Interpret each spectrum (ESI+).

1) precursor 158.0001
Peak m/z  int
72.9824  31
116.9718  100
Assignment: Reads as inorganic or metal-containing ion. (p = 0.80). Eluted at 1.2 min.

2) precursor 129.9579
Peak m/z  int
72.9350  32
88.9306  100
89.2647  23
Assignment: Reads as inorganic or metal-containing ion. (p = 0.80). Eluted at 3.3 min.

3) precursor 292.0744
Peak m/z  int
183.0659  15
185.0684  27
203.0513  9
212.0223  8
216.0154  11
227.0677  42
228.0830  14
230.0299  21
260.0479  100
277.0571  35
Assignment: Tentatively Pyrisulfoxin A, COc1cc(-c2ccccn2)nc(C=NO)c1[S+](C)[O-] (C13H13N3O3S, [M+H]+). This scan alone may not settle the call. (p = 0.59). Eluted at 9.5 min.
Fragment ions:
185.0684: C11H9N2O+
203.0513: C12H11OS+ loss of CH3N3O2
260.0479: C12H10N3O2S+ loss of CH4O
Possible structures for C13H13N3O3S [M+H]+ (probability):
Pyrisulfoxin A, COc1cc(-c2ccccn2)nc(C=NO)c1[S+](C)[O-] 59%
COSc1c(OC)cc(-c2ccccn2)nc1C=NO 4%
other 37%

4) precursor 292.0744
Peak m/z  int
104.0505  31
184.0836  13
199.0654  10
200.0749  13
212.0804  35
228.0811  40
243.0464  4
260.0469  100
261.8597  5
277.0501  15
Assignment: Tentatively Pyrisulfoxin A, COc1cc(-c2ccccn2)nc(C=NO)c1[S+](C)[O-] or a related isomer (C13H13N3O3S, [M+H]+). (p = 0.52). Eluted at 9.9 min.
Fragment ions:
104.0505: C7H6N+
212.0804: C12H10N3O+ loss of CH4O2S
260.0469: C12H10N3O2S+ loss of CH4O
Possible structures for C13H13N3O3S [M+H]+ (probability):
Pyrisulfoxin A, COc1cc(-c2ccccn2)nc(C=NO)c1[S+](C)[O-] 35%
COSc1c(OC)cc(-c2ccccn2)nc1C=NO 5%
other 60%

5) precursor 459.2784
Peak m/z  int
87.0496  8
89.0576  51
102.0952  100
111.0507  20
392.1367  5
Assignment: Composition C20H43O11+; not identified further. This scan alone may not settle the call. Some main peaks are unassigned, so the spectrum may be mixed. Eluted at 11.2 min.

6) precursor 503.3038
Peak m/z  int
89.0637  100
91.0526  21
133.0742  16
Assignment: Composition C22H47O12+; not identified further. This scan alone may not settle the call. Some main peaks are unassigned, so the spectrum may be mixed. Eluted at 11.9 min.

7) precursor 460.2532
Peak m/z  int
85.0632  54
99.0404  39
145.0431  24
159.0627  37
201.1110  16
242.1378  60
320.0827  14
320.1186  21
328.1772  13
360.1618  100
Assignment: Tentative composition C22H38NO9+. This scan alone may not settle the call. (p = 0.71). Eluted at 12.3 min.
Fragment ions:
85.0632: C5H9O+
201.1110: C10H17O4+
242.1378: C12H20NO4+
328.1772: C16H26NO6+
360.1618: C16H26NO8+
Possible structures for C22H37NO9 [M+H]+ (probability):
COC(=O)CCC(=O)OCCOC(=O)CCC(=O)OCCN1C(C)(C)CC(O)CC1(C)C (in silico) 11%
other 89%

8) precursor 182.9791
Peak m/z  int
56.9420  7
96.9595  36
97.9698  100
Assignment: Reads as inorganic or metal-containing ion. (p = 0.80). Eluted at 12.4 min.

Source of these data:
Organism: Streptomyces sp.
Mass spectrometer: 6530A Q-TOF LC/MS
Preparation in this study: Bacterial extracts at 300 ng/uL, 2 uL injection, reverse phase C18 LC, positive electrospray ionization on an Agilent 6530A Q-TOF.
Sample: latitude and longitude as deposited: 26.59 N, 102.03 W
Project: Mexican Actinobacterial Isolates
Accession: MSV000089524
